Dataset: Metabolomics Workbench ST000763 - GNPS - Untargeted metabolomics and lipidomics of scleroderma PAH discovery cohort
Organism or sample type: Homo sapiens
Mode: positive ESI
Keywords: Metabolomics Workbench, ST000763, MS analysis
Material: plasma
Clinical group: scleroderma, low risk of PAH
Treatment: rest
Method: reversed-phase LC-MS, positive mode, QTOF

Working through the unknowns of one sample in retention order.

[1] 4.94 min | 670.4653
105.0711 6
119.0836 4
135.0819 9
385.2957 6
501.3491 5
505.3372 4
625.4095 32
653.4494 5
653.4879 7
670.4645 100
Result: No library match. No confident formula. Mass differences fit C2H7N to 625.4095. Small ions: 105.0711 C8H9+.

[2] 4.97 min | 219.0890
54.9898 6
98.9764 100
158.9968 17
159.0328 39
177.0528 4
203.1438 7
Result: Reads as metal adduct ion.

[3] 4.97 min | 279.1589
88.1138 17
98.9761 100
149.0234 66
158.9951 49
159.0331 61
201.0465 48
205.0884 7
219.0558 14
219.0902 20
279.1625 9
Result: Likely calcium adduct ion: CaC10H27N2O4+.

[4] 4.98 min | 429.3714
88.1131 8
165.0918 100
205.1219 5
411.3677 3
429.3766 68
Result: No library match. Tentative formulas, best first: C29H49O2+ (score 0.63, explains 40%). If C29H49O2+: main product ions: 205.1219 C13H17O2+, 165.0918 C10H13O2+.

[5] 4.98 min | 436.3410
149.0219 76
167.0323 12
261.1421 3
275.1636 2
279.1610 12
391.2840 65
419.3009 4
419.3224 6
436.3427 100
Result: Best ion formula, uncertain: C26H46NO4+. This scan alone may not settle the call.

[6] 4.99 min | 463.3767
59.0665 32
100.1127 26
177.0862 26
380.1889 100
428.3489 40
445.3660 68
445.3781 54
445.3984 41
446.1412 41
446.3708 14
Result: Best ion formula, uncertain: C29H51O4+. This scan alone may not settle the call.

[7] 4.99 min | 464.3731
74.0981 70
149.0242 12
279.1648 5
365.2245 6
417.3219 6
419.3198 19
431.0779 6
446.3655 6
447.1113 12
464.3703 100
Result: Best ion formula, uncertain: C28H50NO4+. This scan alone may not settle the call.

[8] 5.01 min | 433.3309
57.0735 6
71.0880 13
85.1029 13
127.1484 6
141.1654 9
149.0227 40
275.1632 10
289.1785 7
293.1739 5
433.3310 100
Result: Ion formula C27H45O4+; adduct and structure open. This scan alone may not settle the call.
Annotated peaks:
- 127.1484 = C9H19+
- 149.0227 = C8H5O3+
- 275.1632 = C17H23O3+
- 289.1785 = C18H25O3+
- 293.1739 = C17H25O4+
- 433.3310 = C27H45O4+ (precursor)

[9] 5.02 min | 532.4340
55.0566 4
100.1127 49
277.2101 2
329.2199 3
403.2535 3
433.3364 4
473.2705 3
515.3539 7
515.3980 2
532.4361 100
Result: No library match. Tentative formulas, best first: C33H58NO4+ (score 0.19, explains 41%). Small ions: 100.1127 C6H14N+.

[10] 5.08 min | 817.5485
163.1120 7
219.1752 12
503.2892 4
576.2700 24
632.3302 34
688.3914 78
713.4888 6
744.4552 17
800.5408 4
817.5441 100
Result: Best ion formula, uncertain: C48H73N4O7+. This scan alone may not settle the call.
Annotated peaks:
- 163.1120 = C11H15O+
- 219.1752 = C15H23O+
- 576.2700 = C32H38N3O7+
- 632.3302 = C36H46N3O7+
- 744.4552 = C44H62N3O7+
- 817.5441 = C48H73N4O7+ (precursor)

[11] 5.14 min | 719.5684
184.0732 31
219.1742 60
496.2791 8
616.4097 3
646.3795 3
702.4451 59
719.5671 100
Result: Ion C39H80N2O7P+, likely [M+H]+ of C39H79N2O7P; structure open. This scan alone may not settle the call.
Annotated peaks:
- 184.0732 = C5H15NO4P+
- 219.1742 = C15H23O+
- 719.5671 = C39H80N2O7P+ (precursor)

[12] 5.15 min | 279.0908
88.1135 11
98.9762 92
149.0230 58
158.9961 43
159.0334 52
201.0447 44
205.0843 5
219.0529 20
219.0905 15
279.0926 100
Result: Reads as metal adduct ion.

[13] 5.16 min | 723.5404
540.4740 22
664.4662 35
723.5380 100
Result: A weak lead: SM 34:2;O2, C39H77N2O6P, [M+Na]+.
Annotated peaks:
- 540.4740 = C34H63NNaO2+
- 664.4662 = C36H68NNaO6P+
- 723.5380 = C39H77N2NaO6P+ (precursor)

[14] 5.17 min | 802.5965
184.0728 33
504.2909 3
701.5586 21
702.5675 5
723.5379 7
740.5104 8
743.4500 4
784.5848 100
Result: Best ion formula, uncertain: C44H85NO9P+. This scan alone may not settle the call.
Annotated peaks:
- 184.0728 = C5H15NO4P+
- 702.5675 = C43H76NO6+
- 784.5848 = C44H83NO8P+

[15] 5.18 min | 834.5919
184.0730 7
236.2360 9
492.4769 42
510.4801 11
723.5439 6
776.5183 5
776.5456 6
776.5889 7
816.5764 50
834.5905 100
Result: Ion formula C44H84NO13+; adduct and structure open. Likely class: Sphingolipids.
Annotated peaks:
- 184.0730 = C9H12O4+•
- 236.2360 = C16H30N+
- 492.4769 = C32H62NO2+
- 723.5439 = C42H75O9+
- 776.5183 = C40H74NO13+
- 776.5889 = C42H82NO11+
- 834.5905 = C44H84NO13+ (precursor)

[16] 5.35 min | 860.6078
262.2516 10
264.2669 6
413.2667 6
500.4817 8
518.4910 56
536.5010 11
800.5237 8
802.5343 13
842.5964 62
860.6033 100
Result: A weak lead: Hex2Cer 34:2;O2, C46H85NO13, [M+H]+.
Annotated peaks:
- 262.2516 = C18H32N+
- 413.2667 = C26H37O4+
- 500.4817 = C34H62NO+
- 518.4910 = C34H64NO2+
- 536.5010 = C34H66NO3+
- 800.5237 = C43H76O13+•
- 802.5343 = C42H76NO13+
- 842.5964 = C46H84NO12+
- 860.6033 = C46H86NO13+ (precursor)

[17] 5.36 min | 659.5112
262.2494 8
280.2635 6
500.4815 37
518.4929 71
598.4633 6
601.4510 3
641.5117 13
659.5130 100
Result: A weak lead: PE-Cer 34:2;O2, C36H71N2O6P, [M+H]+.
Annotated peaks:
- 280.2635 = C18H34NO+
- 500.4815 = C34H62NO+
- 518.4929 = C34H64NO2+
- 598.4633 = C34H65NO5P+
- 659.5130 = C36H72N2O6P+ (precursor)

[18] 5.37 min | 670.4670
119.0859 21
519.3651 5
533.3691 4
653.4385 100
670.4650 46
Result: Ion C40H64NO7+, likely [M+NH4]+ of C40H60O7; structure open.
Annotated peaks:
- 119.0859 = C9H11+
- 519.3651 = C31H51O6+
- 653.4385 = C40H61O7+
- 670.4650 = C40H64NO7+ (precursor)
Chance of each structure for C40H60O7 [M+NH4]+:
- CCCCCCCCCCCCCCCCCC(=O)OCC(O)C1OC(c2ccc(C)cc2)OC2COC(c3ccc(C)cc3)OC21: 0.30
- CCCCCCCCCCCCCCCCCC(=O)OCC(O)C1OC(c2ccc(C)c(C)c2)OC2COC(c3ccccc3)OC21 (in silico): 0.03
- CCCCCCCCCCCCCCCC(=O)OCC(O)C1OC(c2ccc(CC)cc2)OC2COC(c3ccc(CC)cc3)OC21 (in silico): 0.03
- something else: 0.64

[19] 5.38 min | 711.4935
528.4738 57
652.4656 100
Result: Best ion formula, uncertain: C42H67N2O7+. Another ion of the same compound would help confirm this.

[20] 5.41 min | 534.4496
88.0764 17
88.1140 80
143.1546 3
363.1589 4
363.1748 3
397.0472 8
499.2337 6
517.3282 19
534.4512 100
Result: Best ion formula, uncertain: C33H60NO4+. This scan alone may not settle the call.

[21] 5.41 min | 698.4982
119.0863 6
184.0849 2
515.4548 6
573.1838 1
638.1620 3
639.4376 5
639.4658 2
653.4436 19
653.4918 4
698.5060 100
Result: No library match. No confident formula. Mass differences fit C2H7N to 653.4436. Small ions: 119.0863 C9H11+.

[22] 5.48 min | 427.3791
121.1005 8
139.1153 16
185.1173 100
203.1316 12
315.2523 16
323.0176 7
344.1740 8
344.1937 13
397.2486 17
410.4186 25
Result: Ion C26H51O4+, likely [M+H]+ of C26H50O4; structure open. Likely class: Fatty Acyls.
Annotated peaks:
- 121.1005 = C9H13+
- 185.1173 = C10H17O3+
- 315.2523 = C18H35O4+

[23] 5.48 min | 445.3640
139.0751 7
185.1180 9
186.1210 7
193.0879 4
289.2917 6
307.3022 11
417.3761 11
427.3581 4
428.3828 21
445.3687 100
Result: Best ion formula, uncertain: C29H49O3+. This scan alone may not settle the call.

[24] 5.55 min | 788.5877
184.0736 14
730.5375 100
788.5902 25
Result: Best ion formula, uncertain: C42H83N3O8P+.
Annotated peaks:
- 184.0736 = C5H15NO4P+
- 730.5375 = C40H77NO8P+
- 788.5902 = C42H83N3O8P+ (precursor)
Chance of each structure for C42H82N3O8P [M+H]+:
- CCCCCCCCCCCCCCCC(=O)OCC(COP(=O)([O-])OCC[N+](C)(C)C)OC(=O)CCCCCCCCCCCCC1(CCCC)N=N1: 0.14
- CCCCCCCCCCCCCCCCCC(=O)OCC(COP(=O)([O-])OCC[N+](C)(C)C)OC(=O)CCCCCCCCCCC1(CCCC)N=N1: 0.05
- CCCCCCCCCCCCCCCCCC(=O)OCC(COP(=O)([O-])OCC[N+](C)(C)C)OC(=O)CCCCC1(CCCCCCCCCC)N=N1: 0.03
- something else: 0.78

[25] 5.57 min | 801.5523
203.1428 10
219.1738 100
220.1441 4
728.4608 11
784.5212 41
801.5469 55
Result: Tentatively Irganox 3114, CC(C)(C)c1cc(Cn2c(=O)n(Cc3cc(C(C)(C)C)c(O)c(C(C)(C)C)c3)c(=O)n(Cc3cc(C(C)(C)C)c(O)c(C(C)(C)C)c3)c2=O)cc(C(C)(C)C)c1O (C48H69N3O6, [M+NH4]+). Likely class: Benzene and substituted derivatives.
Annotated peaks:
- 203.1428 = C14H19O+
- 219.1738 = C15H23O+
- 220.1441 = C12H18N3O+
- 728.4608 = C44H62N3O6+
- 784.5212 = C48H70N3O6+
- 801.5469 = C48H73N4O6+ (precursor)
Chance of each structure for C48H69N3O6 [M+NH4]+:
- Irganox 3114, CC(C)(C)c1cc(Cn2c(=O)n(Cc3cc(C(C)(C)C)c(O)c(C(C)(C)C)c3)c(=O)n(Cc3cc(C(C)(C)C)c(O)c(C(C)(C)C)c3)c2=O)cc(C(C)(C)C)c1O: 0.66
- something else: 0.34

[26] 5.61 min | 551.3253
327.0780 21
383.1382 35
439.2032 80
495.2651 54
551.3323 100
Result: Tentatively bis(2,4-ditert-butylphenyl) phenyl phosphate, CC(C)(C)c1ccc(OP(=O)(Oc2ccccc2)Oc2ccc(C(C)(C)C)cc2C(C)(C)C)c(C(C)(C)C)c1 (C34H47O4P, [M+H]+). Likely class: Organic phosphoric acids and derivatives.
Annotated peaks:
- 327.0780 = C18H16O4P+
- 439.2032 = C26H32O4P+
- 495.2651 = C30H40O4P+
- 551.3323 = C34H48O4P+ (precursor)
Chance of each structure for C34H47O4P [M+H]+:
- bis(2,4-ditert-butylphenyl) phenyl phosphate, CC(C)(C)c1ccc(OP(=O)(Oc2ccccc2)Oc2ccc(C(C)(C)C)cc2C(C)(C)C)c(C(C)(C)C)c1: 0.55
- something else: 0.45

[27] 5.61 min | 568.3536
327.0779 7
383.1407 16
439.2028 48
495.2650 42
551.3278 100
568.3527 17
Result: Ion C34H51NO4P+, likely [M+NH4]+ of C34H47O4P; structure open.
Annotated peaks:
- 327.0779 = C18H16O4P+
- 383.1407 = C22H24O4P+
- 439.2028 = C26H32O4P+
- 495.2650 = C30H40O4P+
- 551.3278 = C34H48O4P+
- 568.3527 = C34H51NO4P+ (precursor)
Chance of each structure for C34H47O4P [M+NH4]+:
- bis(2,4-ditert-butylphenyl) phenyl phosphate, CC(C)(C)c1ccc(OP(=O)(Oc2ccccc2)Oc2ccc(C(C)(C)C)cc2C(C)(C)C)c(C(C)(C)C)c1: 0.22
- CC(C)(C)c1ccc(OP(=O)(Oc2ccc(C(C)(C)C)cc2)Oc2ccc(C(C)(C)C)cc2C(C)(C)C)cc1 (in silico): 0.12
- something else: 0.66

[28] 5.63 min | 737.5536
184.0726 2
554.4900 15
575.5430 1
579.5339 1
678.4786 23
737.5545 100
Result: Ion formula C40H79N2NaO6P+; adduct and structure open.

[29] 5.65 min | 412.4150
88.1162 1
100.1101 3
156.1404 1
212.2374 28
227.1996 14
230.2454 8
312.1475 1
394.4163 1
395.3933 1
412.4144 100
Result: Ion C26H54NO2+, likely [M+H]+ of C26H53NO2; structure open. Likely class: Fatty Acyls. This scan alone may not settle the call.
Annotated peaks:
- 212.2374 = C14H30N+
- 227.1996 = C14H27O2+
- 412.4144 = C26H54NO2+ (precursor)
Chance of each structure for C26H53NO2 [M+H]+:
- CCCCCCCCCCCCNCCOC(=O)CCCCCCCCCCC (in silico): 0.12
- something else: 0.88

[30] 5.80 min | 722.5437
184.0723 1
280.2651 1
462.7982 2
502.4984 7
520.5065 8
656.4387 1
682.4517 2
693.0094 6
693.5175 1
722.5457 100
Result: Best ion formula, uncertain: C40H78NNaO6P+. Another ion of the same compound would help confirm this.
Annotated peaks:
- 280.2651 = C18H34NO+
- 693.5175 = C39H75NaO6P+
- 722.5457 = C40H78NNaO6P+ (precursor)

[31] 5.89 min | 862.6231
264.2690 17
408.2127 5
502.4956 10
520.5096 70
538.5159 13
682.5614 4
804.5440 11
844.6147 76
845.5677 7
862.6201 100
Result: A weak lead: Hex2Cer 34:1;O2, C46H87NO13, [M+H]+.
Annotated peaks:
- 264.2690 = C18H34N+
- 502.4956 = C34H64NO+
- 520.5096 = C34H66NO2+
- 682.5614 = C40H76NO7+
- 804.5440 = C42H78NO13+
- 844.6147 = C46H86NO12+
- 862.6201 = C46H88NO13+ (precursor)

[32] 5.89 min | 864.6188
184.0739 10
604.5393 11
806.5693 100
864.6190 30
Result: Best ion formula, uncertain: C46H88NO13+. What was isolated is the M+2 isotope of that ion.

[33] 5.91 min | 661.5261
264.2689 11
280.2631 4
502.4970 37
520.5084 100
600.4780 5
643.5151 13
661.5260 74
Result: Probably PE-Cer 34:1;O2, C36H73N2O6P, as [M+H]+.
Annotated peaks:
- 264.2689 = C18H34N+
- 280.2631 = C18H34NO+
- 502.4970 = C34H64NO+
- 520.5084 = C34H66NO2+
- 600.4780 = C34H67NO5P+
- 643.5151 = C36H72N2O5P+
- 661.5260 = C36H74N2O6P+ (precursor)

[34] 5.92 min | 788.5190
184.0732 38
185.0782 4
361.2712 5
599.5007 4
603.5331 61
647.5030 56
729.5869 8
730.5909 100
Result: Best ion formula, uncertain: C45H75NO8P+. Likely class: Glycerophospholipids. This scan alone may not settle the call.
Annotated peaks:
- 184.0732 = C5H15NO4P+
- 599.5007 = C39H67O4+
- 603.5331 = C39H71O4+
- 647.5030 = C43H67O4+
